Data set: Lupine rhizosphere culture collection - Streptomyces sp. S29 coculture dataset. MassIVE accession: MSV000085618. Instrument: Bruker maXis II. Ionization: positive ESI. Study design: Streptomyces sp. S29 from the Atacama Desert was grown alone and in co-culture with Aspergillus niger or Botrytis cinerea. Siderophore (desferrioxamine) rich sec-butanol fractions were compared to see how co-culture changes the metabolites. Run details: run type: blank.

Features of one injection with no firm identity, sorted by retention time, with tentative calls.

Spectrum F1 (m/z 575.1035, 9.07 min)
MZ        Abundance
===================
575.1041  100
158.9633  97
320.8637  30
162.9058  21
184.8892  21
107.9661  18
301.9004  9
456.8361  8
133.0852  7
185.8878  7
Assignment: Likely inorganic or metal-containing ion. Estimated probability 0.65.

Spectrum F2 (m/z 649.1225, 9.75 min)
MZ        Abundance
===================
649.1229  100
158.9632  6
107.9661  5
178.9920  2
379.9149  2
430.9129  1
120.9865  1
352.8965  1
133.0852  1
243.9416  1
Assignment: Likely inorganic or metal-containing ion. Estimated probability 0.80.

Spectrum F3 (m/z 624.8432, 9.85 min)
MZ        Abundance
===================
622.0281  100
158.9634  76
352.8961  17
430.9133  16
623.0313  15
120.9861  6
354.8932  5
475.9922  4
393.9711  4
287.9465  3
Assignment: Likely inorganic or metal-containing ion. Estimated probability 0.80.

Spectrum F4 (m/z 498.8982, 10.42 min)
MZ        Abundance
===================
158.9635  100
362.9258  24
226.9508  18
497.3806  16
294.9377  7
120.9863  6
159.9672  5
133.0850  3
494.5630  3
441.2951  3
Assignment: Likely inorganic or metal-containing ion. Estimated probability 0.80.

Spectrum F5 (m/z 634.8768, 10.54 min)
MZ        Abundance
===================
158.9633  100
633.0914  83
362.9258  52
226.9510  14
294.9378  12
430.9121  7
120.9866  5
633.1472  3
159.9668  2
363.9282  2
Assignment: Likely inorganic or metal-containing ion. Estimated probability 0.65.

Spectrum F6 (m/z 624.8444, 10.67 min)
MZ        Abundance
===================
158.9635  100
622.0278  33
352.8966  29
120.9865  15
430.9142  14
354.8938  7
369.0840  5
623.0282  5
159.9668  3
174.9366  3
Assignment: Likely inorganic or metal-containing ion. Estimated probability 0.80.

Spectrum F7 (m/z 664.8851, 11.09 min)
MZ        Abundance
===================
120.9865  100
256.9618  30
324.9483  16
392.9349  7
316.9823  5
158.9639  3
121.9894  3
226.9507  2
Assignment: Likely inorganic or metal-containing ion. Estimated probability 0.65.

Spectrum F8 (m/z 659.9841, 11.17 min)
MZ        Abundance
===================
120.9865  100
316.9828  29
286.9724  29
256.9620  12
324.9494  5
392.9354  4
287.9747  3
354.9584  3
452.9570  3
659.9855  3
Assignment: Likely inorganic or metal-containing ion. Estimated probability 0.80.
